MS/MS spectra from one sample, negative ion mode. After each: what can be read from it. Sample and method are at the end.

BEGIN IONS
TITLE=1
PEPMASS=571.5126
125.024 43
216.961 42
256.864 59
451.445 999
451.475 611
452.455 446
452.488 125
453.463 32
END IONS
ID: Tentative composition C38H67O3-. This scan alone may not settle the call. Much of the strong signal is not assigned to this ion. Observed at 391 s. Collision energy 20.

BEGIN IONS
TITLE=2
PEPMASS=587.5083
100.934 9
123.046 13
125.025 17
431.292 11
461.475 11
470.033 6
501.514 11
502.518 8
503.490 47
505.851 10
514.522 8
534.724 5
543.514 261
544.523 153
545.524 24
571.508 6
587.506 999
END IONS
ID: C38H67O4-; most likely C38H68O4 as [M-H]-. No structure assigned. This scan alone may not settle the call. Observed at 391 s. Collision energy 20.
Annotated peaks: 587.506 C38H67O4- (precursor) | 543.514 C37H67O2- | 461.475 C32H61O- | 125.025 C6H5O3-

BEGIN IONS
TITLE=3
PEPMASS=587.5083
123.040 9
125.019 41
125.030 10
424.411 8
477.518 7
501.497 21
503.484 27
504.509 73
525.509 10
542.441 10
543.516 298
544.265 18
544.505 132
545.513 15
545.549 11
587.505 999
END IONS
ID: C38H67O4-; most likely C38H68O4 as [M-H]-. No structure assigned. This scan alone may not settle the call. Observed at 392 s. Collision energy 20.
Annotated peaks: 587.505 C38H67O4- (precursor) | 543.516 C37H67O2- | 503.484 C34H63O2-

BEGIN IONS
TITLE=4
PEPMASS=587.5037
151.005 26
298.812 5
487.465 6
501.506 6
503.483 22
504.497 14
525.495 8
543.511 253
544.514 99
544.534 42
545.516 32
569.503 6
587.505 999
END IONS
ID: C38H67O4-; most likely C38H68O4 as [M-H]-. No structure assigned. This scan alone may not settle the call. Observed at 392 s. Collision energy 20.
Annotated peaks: 587.505 C38H67O4- (precursor) | 543.511 C37H67O2- | 503.483 C34H63O2-

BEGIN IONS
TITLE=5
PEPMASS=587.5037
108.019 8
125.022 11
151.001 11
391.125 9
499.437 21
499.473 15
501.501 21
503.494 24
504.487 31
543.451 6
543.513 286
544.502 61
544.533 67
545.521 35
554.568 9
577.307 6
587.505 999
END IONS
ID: C38H67O4-; most likely C38H68O4 as [M-H]-. No structure assigned. Observed at 392 s. Collision energy 20.
Structure candidates for C38H68O4 [M-H]-, most likely first: CCCCCCCCCCCCCCCCCCCCCCCCCCCCCCCC(=O)c1c(O)cc(O)cc1O (in silico), p=0.13 | something else, p=0.87
Annotated peaks: 587.505 C38H67O4- (precursor) | 543.513 C37H67O2- | 501.501 C35H65O- | 499.473 C31H63O4-

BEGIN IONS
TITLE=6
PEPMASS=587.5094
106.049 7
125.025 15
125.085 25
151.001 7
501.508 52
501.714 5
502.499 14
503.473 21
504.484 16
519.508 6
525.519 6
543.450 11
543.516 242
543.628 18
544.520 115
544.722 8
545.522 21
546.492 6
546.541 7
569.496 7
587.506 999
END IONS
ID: C38H67O4-; most likely C38H68O4 as [M-H]-. No structure assigned. This scan alone may not settle the call. Observed at 393 s. Collision energy 20.
Annotated peaks: 587.506 C38H67O4- (precursor) | 543.516 C37H67O2- | 125.025 C6H5O3-

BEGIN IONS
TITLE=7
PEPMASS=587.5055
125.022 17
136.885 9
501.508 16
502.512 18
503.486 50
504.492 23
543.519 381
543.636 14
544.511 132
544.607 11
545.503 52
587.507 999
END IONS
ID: Ion formula C38H67O4-; adduct and structure open. This scan alone may not settle the call. Observed at 393 s. Collision energy 20.

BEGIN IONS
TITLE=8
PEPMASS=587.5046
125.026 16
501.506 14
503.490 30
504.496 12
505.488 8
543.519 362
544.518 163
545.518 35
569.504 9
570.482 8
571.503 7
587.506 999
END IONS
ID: Ion formula C38H67O4-; adduct and structure open. This scan alone may not settle the call. Observed at 394 s. Collision energy 20.

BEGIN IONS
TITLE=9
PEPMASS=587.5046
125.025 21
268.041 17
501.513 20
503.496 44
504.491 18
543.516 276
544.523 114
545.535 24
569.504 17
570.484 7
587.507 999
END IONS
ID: C38H67O4-; most likely C38H68O4 as [M-H]-. No structure assigned. This scan alone may not settle the call. Observed at 394 s. Collision energy 20.
Annotated peaks: 587.507 C38H67O4- (precursor) | 543.516 C37H67O2- | 125.025 C6H5O3-

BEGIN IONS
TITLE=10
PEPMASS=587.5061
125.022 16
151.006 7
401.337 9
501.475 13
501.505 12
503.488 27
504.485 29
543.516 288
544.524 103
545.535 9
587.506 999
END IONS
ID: C38H67O4-; most likely C38H68O4 as [M-H]-. No structure assigned. This scan alone may not settle the call. Observed at 395 s. Collision energy 20.
Annotated peaks: 587.506 C38H67O4- (precursor) | 543.516 C37H67O2- | 501.505 C35H65O-

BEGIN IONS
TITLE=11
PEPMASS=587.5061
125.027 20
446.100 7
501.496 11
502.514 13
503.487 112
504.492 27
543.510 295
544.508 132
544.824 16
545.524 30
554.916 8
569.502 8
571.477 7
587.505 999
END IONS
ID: C38H67O4-; most likely C38H68O4 as [M-H]-. No structure assigned. This scan alone may not settle the call. Observed at 395 s. Collision energy 20.
Annotated peaks: 587.505 C38H67O4- (precursor) | 543.510 C37H67O2-

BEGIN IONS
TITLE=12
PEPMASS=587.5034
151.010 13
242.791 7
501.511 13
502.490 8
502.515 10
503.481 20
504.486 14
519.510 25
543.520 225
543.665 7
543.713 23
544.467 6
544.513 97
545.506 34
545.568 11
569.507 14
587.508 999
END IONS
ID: Ion formula C38H67O4-; adduct and structure open. This scan alone may not settle the call. Observed at 396 s. Collision energy 20.

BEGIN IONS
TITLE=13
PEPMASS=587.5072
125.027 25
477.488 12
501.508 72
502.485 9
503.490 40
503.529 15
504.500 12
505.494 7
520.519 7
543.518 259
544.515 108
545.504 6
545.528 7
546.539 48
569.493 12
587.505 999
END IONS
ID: Ion formula C38H67O4-; adduct and structure open. This scan alone may not settle the call. Observed at 396 s. Collision energy 20.

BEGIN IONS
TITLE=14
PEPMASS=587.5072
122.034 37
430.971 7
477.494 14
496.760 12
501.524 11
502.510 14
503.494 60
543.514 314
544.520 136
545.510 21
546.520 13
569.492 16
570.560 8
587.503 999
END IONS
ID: C38H67O4-; most likely C38H68O4 as [M-H]-. No structure assigned. This scan alone may not settle the call. Observed at 396 s. Collision energy 20.
Annotated peaks: 587.503 C38H67O4- (precursor) | 569.492 C38H65O3- | 543.514 C37H67O2-

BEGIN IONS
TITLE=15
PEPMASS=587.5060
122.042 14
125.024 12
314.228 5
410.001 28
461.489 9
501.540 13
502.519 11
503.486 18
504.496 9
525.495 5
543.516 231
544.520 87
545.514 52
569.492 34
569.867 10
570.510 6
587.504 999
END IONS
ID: C38H67O4-; most likely C38H68O4 as [M-H]-. No structure assigned. This scan alone may not settle the call. Observed at 397 s. Collision energy 20.
Annotated peaks: 587.504 C38H67O4- (precursor) | 569.492 C38H65O3- | 543.516 C37H67O2- | 503.486 C34H63O2- | 125.024 C6H5O3-

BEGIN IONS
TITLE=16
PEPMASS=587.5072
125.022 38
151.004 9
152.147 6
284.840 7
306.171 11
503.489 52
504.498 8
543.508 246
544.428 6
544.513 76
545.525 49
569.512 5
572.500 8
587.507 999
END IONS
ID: Ion formula C38H67O4-; adduct and structure open. This scan alone may not settle the call. Observed at 397 s. Collision energy 20.

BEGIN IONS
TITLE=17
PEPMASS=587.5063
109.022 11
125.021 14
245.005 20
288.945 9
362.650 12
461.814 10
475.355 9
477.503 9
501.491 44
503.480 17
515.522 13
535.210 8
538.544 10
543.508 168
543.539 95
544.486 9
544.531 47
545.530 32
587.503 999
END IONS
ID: Ion formula C38H67O4-; adduct and structure open. This scan alone may not settle the call. Observed at 398 s. Collision energy 20.

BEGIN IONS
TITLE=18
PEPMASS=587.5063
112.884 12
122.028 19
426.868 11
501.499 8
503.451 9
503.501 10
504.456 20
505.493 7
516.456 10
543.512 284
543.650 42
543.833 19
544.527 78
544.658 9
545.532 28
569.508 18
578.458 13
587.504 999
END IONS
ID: C38H67O4-; most likely C38H68O4 as [M-H]-. No structure assigned. This scan alone may not settle the call. Observed at 398 s. Collision energy 20.
Annotated peaks: 587.504 C38H67O4- (precursor) | 543.512 C37H67O2-

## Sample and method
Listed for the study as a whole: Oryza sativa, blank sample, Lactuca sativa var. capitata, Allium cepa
Instrument: Waters Xevo G2 Q-Tof
Run details: tissue: leaf, stem; growth med: soil (promix and vermiculite); cultivar: Kujou futonegi; organism: Allium fistulosum
Title: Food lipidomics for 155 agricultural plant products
